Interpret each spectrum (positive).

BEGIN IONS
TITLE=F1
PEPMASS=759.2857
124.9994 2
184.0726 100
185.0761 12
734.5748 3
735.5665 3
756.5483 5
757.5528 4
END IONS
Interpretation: Ranked ion formulas (unconfirmed): C42H44N2NaO10+ (score 0.26, explains 66%). Observed at 6.8 min.

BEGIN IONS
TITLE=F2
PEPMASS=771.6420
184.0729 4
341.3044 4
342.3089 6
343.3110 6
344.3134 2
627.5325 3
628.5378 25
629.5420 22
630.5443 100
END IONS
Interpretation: A weak lead: SM 39:2;O2, C44H87N2O6P, [M+H]+. Observed at 7.0 min.

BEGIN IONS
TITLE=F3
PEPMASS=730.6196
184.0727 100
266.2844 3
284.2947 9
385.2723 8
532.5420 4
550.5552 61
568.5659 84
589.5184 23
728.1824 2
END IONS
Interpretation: Neutral losses: C6H10O5 to 568.5659, C6H12O6 to 550.5552. Observed at 7.1 min.

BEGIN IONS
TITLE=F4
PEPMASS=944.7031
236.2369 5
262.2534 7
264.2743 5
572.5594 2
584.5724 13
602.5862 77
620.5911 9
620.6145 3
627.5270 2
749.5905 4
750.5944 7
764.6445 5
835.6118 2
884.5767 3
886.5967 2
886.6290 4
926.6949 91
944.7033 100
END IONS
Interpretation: A weak lead: Hex2Cer 40:2;O2, C52H97NO13, [M+H]+. Observed at 7.2 min.
Peak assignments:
236.2369: C16H30N+
262.2534: C18H32N+
602.5862: C40H76NO2+
749.5905: C45H81O8+ loss of C7H17NO5
764.6445: C46H86NO7+ loss of C6H12O6
886.6290: C48H88NO13+ loss of C4H10
926.6949: C52H96NO12+ loss of H2O
944.7033: C52H98NO13+ (precursor)

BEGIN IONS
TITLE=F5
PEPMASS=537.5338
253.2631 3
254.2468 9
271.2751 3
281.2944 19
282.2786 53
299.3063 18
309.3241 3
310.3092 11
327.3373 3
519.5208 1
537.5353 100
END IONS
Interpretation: [M+H]+ of C34H68N2O2; a weak lead is N-[2-(hexadecanoylamino)ethyl]hexadecanamide, CCCCCCCCCCCCCCCC(=O)NCCNC(=O)CCCCCCCCCCCCCCC or something close to it. Likely class: Fatty Acyls. Observed at 7.6 min.
Peak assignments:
253.2631: C16H33N2+
254.2468: C16H32NO+
271.2751: C16H35N2O+
281.2944: C18H37N2+
282.2786: C18H36NO+
299.3063: C18H39N2O+
310.3092: C20H40NO+
327.3373: C20H43N2O+
537.5353: C34H69N2O2+ (precursor)
Ranked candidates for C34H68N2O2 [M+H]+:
N-[2-(hexadecanoylamino)ethyl]hexadecanamide, CCCCCCCCCCCCCCCC(=O)NCCNC(=O)CCCCCCCCCCCCCCC 57%
CCCCCCCCCCCCCCCCCC(=O)NCCNC(=O)CCCCCCCCCCCCC (in silico) 4%
not listed 39%

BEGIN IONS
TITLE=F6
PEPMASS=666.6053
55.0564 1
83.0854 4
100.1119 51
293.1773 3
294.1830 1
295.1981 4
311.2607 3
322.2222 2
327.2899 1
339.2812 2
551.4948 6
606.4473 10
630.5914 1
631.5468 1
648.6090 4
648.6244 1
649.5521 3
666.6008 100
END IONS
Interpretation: Best ion formula, uncertain: C41H80NO5+. Observed at 7.6 min.
Peak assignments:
83.0854: C6H11+
100.1119: C6H14N+
666.6008: C41H80NO5+ (precursor)
Ranked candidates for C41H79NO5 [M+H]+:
CCCCCCCCC=CCCCCCCCC(=O)OC(COCCN(CC)CC)COC(=O)CCCCCCCCCCCCC 38%
CCCCCCC=CCCCCCCCC(=O)OCC(COCCN(CC)CC)OC(=O)CCCCCCCCCCCCCCC (in silico) 3%
not listed 59%

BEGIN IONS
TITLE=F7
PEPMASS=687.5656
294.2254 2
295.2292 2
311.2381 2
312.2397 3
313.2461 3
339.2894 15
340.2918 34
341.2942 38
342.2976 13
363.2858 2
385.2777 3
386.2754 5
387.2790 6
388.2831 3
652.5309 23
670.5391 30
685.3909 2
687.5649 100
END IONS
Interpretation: Best ion formula, uncertain: C42H75N2O5+. This ion alone may not settle the call. Observed at 7.6 min.
Peak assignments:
311.2381: C22H31O+
339.2894: C21H39O3+
341.2942: C23H37N2+
363.2858: C18H39N2O5+
387.2790: C24H37NO3+•
388.2831: C24H38NO3+
652.5309: C42H70NO4+ loss of H2O + NH3
670.5391: C42H72NO5+ loss of NH3
687.5649: C42H75N2O5+ (precursor)

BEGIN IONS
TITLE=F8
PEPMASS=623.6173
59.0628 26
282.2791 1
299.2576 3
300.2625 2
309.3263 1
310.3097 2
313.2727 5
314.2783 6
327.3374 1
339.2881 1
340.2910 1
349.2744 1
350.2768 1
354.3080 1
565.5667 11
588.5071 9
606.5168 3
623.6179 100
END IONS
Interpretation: Best ion formula, uncertain: C38H79N4O2+. This ion alone may not settle the call. Observed at 7.7 min.

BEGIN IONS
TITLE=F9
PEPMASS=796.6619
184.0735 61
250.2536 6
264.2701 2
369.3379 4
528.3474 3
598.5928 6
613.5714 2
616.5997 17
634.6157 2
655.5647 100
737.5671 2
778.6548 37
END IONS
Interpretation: Neutral losses: H2O to 778.6548, C6H12O6 to 616.5997. Observed at 7.7 min.

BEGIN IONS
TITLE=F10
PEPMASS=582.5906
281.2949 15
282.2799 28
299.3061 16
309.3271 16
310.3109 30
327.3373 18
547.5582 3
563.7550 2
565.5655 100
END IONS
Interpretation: [M+NH4]+ of C36H72N2O2; a weak lead is N-[2-(hexadecanoylamino)ethyl]octadecanamide, CCCCCCCCCCCCCCCCCC(=O)NCCNC(=O)CCCCCCCCCCCCCCC or something close to it. Observed at 7.8 min.
Peak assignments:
281.2949: C18H37N2+
282.2799: C18H36NO+
299.3061: C18H39N2O+
309.3271: C20H41N2+
310.3109: C20H40NO+
327.3373: C20H43N2O+
565.5655: C36H73N2O2+ loss of NH3
Ranked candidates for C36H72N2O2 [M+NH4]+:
N-[2-(hexadecanoylamino)ethyl]octadecanamide, CCCCCCCCCCCCCCCCCC(=O)NCCNC(=O)CCCCCCCCCCCCCCC 61%
not listed 39%

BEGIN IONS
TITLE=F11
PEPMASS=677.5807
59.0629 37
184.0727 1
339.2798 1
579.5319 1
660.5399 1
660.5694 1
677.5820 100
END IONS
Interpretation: Best ion formula, uncertain: C41H77N2O5+. This ion alone may not settle the call. Observed at 7.8 min.

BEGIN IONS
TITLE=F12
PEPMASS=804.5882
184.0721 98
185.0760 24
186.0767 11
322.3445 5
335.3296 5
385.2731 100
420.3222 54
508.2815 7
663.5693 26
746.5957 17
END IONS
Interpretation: The ion is C47H83NO7P+. Observed at 7.8 min.

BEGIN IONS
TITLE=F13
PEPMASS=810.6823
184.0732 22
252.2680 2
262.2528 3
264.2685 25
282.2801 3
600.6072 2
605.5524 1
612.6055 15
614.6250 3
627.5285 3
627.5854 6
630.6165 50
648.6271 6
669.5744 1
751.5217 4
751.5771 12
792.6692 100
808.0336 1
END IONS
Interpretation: A weak lead: HexCer 42:2;O2, C48H91NO8, [M+H]+. Observed at 8.0 min.
Peak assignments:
184.0732: C9H12O4+•
264.2685: C18H34N+
630.6165: C42H80NO2+ loss of C6H12O6
648.6271: C42H82NO3+ loss of C6H10O5
792.6692: C48H90NO7+ loss of H2O

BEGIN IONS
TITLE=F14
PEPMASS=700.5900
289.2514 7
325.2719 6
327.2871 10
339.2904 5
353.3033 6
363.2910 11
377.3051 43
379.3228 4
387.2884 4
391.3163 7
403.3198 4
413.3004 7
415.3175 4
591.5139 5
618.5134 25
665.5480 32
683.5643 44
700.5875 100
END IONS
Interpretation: Best ion formula, uncertain: C44H78NO5+. Observed at 8.0 min.
Peak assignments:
289.2514: C20H33O+
339.2904: C21H39O3+
363.2910: C23H39O3+
377.3051: C24H41O3+
379.3228: C24H43O3+
387.2884: C25H39O3+
403.3198: C26H43O3+
591.5139: C41H67O2+ loss of C3H11NO3
618.5134: C38H68NO5+ loss of C6H10
665.5480: C44H73O4+ loss of H2O + NH3
683.5643: C44H75O5+ loss of NH3
700.5875: C44H78NO5+ (precursor)

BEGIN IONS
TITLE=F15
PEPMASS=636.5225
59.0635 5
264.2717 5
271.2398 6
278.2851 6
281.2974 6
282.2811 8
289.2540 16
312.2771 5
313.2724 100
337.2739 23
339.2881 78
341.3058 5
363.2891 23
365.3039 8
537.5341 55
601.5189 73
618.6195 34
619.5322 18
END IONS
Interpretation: Best ion formula, uncertain: C38H70NO6+. This scan alone may not settle the call. Observed at 8.1 min.
Peak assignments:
278.2851: C19H36N+
282.2811: C18H36NO+
289.2540: C20H33O+
313.2724: C19H37O3+
337.2739: C21H37O3+
339.2881: C21H39O3+
341.3058: C21H41O3+
363.2891: C23H39O3+
365.3039: C23H41O3+

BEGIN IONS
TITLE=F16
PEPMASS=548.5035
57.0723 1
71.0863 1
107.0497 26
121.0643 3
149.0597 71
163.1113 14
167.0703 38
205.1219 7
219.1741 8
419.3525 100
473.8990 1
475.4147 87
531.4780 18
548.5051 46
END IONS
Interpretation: Likely Irganox 1076, CCCCCCCCCCCCCCCCCCOC(=O)CCc1cc(C(C)(C)C)c(O)c(C(C)(C)C)c1 or a close isomer (C35H62O3, [M+NH4]+). Observed at 8.2 min.
Peak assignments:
107.0497: C7H7O+
149.0597: C9H9O2+
163.1113: C11H15O+
167.0703: C9H11O3+
205.1219: C13H17O2+
219.1741: C15H23O+
419.3525: C27H47O3+ loss of C8H19N
475.4147: C31H55O3+ loss of C4H11N
531.4780: C35H63O3+ loss of NH3
548.5051: C35H66NO3+ (precursor)
Ranked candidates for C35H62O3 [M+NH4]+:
Irganox 1076, CCCCCCCCCCCCCCCCCCOC(=O)CCc1cc(C(C)(C)C)c(O)c(C(C)(C)C)c1 77%
octadecyl 3-(2,3-ditert-butyl-4-hydroxyphenyl)propanoate, CCCCCCCCCCCCCCCCCCOC(=O)CCc1ccc(O)c(C(C)(C)C)c1C(C)(C)C 3%
not listed 20%

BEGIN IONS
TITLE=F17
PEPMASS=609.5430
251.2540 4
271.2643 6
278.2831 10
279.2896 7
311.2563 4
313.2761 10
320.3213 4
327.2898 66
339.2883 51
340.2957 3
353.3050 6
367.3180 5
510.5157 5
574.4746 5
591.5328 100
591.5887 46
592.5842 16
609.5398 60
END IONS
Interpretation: Neutral losses: H2O to 591.5328. Ranked ion formulas (unconfirmed): C38H73O5+ (score 0.92, explains 54%). The first would be C38H72O5 as [M+H]+. If C38H73O5+: fragment formulas: 591.5328 C38H71O4+, 353.3050 C22H41O3+, 339.2883 C21H39O3+, 327.2898 C20H39O3+, 313.2761 C19H37O3+, 271.2643 C17H35O2+. Observed at 8.2 min.

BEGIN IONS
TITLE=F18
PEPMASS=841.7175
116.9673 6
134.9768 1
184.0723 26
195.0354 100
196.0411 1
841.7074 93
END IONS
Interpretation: Likely the lipid SM 44:2;O2 (C49H97N2O6P, [M+H]+). Observed at 8.2 min.

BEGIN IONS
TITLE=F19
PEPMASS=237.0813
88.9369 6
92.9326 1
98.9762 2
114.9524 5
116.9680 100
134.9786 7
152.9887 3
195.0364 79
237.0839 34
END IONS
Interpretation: Likely calcium adduct ion: CaC8H21O3S+. Observed at 8.2 min.

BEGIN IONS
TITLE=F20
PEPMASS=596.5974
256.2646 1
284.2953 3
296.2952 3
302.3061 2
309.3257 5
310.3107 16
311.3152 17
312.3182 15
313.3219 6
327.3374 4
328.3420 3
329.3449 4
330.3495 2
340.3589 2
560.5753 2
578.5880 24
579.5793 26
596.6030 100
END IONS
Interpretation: The ion is C38H78NO3+. Observed at 8.2 min.

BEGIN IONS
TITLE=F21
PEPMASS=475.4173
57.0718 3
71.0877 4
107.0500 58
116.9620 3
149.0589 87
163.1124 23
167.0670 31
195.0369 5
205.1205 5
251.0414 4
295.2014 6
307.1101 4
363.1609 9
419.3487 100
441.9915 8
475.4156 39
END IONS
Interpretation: Small ions: 163.1124 C11H15O+, 107.0500 C7H7O+. Observed at 8.3 min.

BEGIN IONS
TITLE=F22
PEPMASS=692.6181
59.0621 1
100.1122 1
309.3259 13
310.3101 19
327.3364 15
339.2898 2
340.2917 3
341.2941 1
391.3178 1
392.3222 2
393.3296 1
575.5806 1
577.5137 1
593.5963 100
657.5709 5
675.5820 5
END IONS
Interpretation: Likely inorganic or metal-containing ion. Observed at 8.3 min.

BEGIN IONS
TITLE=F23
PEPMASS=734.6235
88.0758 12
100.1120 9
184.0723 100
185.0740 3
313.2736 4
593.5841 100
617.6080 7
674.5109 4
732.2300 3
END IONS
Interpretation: Small ions: 100.1120 C6H14N+, 88.0758 C4H10NO+. Observed at 8.3 min.

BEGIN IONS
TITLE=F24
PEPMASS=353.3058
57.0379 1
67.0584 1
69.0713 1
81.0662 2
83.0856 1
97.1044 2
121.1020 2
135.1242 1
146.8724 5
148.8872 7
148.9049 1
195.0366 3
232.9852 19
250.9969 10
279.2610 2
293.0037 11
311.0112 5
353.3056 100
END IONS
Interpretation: Best ion formula, uncertain: C22H41O3+. The call may need more than this one scan. Observed at 8.3 min.

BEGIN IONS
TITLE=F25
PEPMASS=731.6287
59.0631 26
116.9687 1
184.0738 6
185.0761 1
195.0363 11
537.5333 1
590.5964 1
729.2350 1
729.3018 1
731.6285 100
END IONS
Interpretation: The ion is C45H83N2O5+. This ion alone may not settle the call. Observed at 8.4 min.

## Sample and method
Organism or sample type: Homo sapiens
Sample metadata: method: positive mode QTOF; material: cultured liver cells; strain: Huh-7
Project: Metabolomics Workbench ST000665 - GNPS - Nonalcoholic fatty liver disease (NAFLD) Studies
Repository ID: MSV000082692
